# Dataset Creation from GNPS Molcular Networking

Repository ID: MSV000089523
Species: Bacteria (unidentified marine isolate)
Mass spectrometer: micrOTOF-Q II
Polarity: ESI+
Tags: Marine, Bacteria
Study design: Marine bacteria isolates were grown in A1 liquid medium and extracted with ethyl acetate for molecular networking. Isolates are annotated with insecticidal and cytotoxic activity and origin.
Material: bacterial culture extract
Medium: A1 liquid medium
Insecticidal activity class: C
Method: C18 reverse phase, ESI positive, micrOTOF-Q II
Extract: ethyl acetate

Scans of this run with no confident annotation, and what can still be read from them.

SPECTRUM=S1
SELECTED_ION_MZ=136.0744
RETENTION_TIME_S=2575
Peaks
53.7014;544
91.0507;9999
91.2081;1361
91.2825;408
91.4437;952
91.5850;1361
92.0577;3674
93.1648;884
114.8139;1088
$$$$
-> Best ion formula, uncertain: C8H10NO+. This scan alone may not settle the call. Much of the strong signal is not assigned to this ion.

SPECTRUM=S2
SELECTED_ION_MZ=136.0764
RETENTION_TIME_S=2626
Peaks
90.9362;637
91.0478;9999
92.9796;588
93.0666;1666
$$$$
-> Best ion formula, uncertain: C8H10NO+. This scan alone may not settle the call. Much of the strong signal is not assigned to this ion.

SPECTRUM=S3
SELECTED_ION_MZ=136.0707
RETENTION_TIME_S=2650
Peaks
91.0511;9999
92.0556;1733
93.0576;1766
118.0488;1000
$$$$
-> Ion C3H10N3O3+, likely [M+H]+ of C3H9N3O3; structure open. This scan alone may not settle the call.
Possible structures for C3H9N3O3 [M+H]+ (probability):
  42% 1,3,5-triazinane-1,3,5-triol, ON1CN(O)CN(O)C1
  58% other
Peaks:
  91.0511 C2H7N2O2+

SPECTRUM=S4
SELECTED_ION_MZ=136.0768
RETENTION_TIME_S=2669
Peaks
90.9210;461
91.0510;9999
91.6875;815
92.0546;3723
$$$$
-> Best ion formula, uncertain: C8H10NO+. Much of the strong signal is not assigned to this ion.
